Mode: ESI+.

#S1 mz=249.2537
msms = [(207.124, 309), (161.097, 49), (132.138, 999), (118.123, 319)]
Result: Small ions: 132.138 C7H18NO+, 118.123 C6H16NO+. Eluted at 10.8 min.

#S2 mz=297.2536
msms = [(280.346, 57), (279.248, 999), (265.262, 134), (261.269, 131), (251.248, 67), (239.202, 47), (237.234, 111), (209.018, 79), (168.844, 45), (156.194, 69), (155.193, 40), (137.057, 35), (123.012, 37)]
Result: Tentative composition C17H33N2O2+. Some main peaks are unassigned, so the spectrum may be mixed. Eluted at 4.8 min.

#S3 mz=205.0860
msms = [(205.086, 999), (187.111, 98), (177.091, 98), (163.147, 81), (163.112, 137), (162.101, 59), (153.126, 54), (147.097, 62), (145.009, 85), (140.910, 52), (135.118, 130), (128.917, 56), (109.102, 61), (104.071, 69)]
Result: Tentative composition C12H13O3+. This scan alone may not settle the call. Eluted at 18.6 min.

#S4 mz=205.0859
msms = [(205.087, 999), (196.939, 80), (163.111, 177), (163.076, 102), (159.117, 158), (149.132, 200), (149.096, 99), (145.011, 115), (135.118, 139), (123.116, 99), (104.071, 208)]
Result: Tentative composition C12H13O3+. This scan alone may not settle the call. Eluted at 24.8 min.

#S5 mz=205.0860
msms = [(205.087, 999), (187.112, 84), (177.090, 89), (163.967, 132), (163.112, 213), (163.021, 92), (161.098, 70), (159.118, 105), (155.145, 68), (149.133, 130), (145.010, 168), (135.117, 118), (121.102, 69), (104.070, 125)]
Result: Tentative composition C12H13O3+. This scan alone may not settle the call. Eluted at 24.5 min.

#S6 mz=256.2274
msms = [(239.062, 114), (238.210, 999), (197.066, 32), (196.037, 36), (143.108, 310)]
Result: Tentative composition C15H30NO2+. This scan alone may not settle the call. Some main peaks are unassigned, so the spectrum may be mixed. Eluted at 7.3 min.

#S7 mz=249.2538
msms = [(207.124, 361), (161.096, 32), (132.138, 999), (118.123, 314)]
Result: Small ions: 132.138 C7H18NO+, 118.123 C6H16NO+. Eluted at 8.6 min.

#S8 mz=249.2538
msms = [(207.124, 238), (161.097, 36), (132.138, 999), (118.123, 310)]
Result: Small ions: 132.138 C7H18NO+, 118.123 C6H16NO+. Eluted at 13.3 min.

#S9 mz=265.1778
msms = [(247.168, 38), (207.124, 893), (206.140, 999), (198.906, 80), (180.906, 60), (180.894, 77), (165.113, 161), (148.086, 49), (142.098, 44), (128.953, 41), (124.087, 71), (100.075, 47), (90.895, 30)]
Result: No annotation. Eluted at 0.4 min.

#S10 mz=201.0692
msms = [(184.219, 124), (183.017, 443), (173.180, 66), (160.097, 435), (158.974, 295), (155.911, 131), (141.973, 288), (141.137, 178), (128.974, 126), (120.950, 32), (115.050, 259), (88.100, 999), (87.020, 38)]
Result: Small ions: 115.050 C4H7N2O2+. Eluted at 7.7 min.

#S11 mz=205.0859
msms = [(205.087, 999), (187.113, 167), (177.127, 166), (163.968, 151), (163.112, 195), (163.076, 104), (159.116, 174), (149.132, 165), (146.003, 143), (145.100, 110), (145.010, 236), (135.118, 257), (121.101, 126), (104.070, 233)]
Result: Tentative composition C12H13O3+. This scan alone may not settle the call. Eluted at 23.6 min.

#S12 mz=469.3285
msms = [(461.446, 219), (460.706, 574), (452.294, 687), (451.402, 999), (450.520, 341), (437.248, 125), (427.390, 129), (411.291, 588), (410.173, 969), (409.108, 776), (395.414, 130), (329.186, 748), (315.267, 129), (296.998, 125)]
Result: Tentative composition C28H46NaO4+. Another ion of the same compound would help confirm this. Some main peaks are unassigned, so the spectrum may be mixed. Eluted at 18.7 min.

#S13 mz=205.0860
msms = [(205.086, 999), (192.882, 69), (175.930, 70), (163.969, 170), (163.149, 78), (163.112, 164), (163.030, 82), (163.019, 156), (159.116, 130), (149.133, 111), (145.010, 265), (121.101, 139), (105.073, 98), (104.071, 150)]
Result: Unassigned. Eluted at 22.6 min.

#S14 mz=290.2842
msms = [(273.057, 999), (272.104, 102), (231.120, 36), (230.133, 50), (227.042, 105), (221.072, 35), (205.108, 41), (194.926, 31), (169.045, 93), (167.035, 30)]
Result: Tentative composition C20H36N+. Some main peaks are unassigned, so the spectrum may be mixed. Eluted at 6.6 min.

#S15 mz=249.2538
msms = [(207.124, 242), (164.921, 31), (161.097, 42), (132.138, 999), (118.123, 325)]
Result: Small ions: 132.138 C7H18NO+, 118.123 C6H16NO+. Eluted at 13.8 min.

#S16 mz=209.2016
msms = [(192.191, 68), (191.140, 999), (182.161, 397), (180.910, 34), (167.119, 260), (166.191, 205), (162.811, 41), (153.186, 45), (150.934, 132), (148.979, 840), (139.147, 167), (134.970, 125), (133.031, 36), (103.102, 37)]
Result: Small ions: 139.147 C10H19+. Eluted at 13.8 min.

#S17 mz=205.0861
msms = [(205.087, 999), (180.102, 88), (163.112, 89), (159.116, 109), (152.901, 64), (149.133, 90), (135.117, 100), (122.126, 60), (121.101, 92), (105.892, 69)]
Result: Tentative composition C12H13O3+. This scan alone may not settle the call. Eluted at 16.9 min.

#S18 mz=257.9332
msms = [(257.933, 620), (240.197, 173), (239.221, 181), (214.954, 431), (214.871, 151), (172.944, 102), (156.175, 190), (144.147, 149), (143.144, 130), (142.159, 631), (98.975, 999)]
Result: No annotation. Eluted at 4.9 min.

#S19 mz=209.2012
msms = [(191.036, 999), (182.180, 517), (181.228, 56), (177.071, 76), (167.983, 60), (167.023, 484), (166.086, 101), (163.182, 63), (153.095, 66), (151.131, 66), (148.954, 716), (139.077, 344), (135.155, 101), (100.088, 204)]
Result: Ion formula C13H25N2+; adduct and structure open. This scan alone may not settle the call. Some main peaks are unassigned, so the spectrum may be mixed. Eluted at 26.8 min.

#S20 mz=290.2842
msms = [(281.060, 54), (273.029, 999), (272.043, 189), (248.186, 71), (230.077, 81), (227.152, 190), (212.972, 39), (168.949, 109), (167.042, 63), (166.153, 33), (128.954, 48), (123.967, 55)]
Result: Tentative composition C20H36N+. Some main peaks are unassigned, so the spectrum may be mixed. Eluted at 3.8 min.

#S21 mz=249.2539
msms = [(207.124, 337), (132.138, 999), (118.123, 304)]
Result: Small ions: 132.138 C7H18NO+, 118.123 C6H16NO+. Eluted at 9.2 min.

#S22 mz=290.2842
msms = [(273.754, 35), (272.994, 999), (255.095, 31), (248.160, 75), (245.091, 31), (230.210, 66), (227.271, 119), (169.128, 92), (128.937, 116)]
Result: Tentative composition C20H36N+. Some main peaks are unassigned, so the spectrum may be mixed. Eluted at 7.4 min.

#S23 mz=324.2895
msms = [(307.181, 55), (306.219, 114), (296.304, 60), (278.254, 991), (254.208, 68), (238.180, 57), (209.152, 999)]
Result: Tentative composition C20H38NO2+. Some main peaks are unassigned, so the spectrum may be mixed. Eluted at 7.1 min.

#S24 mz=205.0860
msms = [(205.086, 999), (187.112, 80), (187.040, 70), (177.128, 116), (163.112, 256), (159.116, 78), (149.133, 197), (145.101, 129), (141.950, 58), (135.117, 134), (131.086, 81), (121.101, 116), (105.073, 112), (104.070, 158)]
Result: Tentative composition C12H13O3+. This spectrum alone may not be enough to confirm it. Eluted at 27.2 min.

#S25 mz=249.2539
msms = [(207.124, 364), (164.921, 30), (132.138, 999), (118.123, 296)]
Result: Small ions: 132.138 C7H18NO+, 118.123 C6H16NO+. Eluted at 8.0 min.

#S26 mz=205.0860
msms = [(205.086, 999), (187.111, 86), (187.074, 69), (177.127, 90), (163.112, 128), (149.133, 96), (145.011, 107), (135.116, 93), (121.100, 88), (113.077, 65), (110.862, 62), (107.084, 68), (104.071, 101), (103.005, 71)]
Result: Tentative composition C12H13O3+. This scan alone may not settle the call. Eluted at 19.4 min.

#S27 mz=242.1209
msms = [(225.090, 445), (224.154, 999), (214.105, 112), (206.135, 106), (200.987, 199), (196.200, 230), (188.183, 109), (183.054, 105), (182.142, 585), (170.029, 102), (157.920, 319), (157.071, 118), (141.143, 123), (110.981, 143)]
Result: No confident match or formula. Eluted at 7.6 min.

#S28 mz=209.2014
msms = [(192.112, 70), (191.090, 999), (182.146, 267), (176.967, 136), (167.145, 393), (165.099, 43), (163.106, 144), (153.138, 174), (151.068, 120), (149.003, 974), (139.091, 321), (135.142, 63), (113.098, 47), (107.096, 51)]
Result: Losses from the precursor: C4H8 to 153.138. Small ions: 153.138 C9H17N2+. Eluted at 16.3 min.

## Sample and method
Instrument: LTQ Velos ETD
Study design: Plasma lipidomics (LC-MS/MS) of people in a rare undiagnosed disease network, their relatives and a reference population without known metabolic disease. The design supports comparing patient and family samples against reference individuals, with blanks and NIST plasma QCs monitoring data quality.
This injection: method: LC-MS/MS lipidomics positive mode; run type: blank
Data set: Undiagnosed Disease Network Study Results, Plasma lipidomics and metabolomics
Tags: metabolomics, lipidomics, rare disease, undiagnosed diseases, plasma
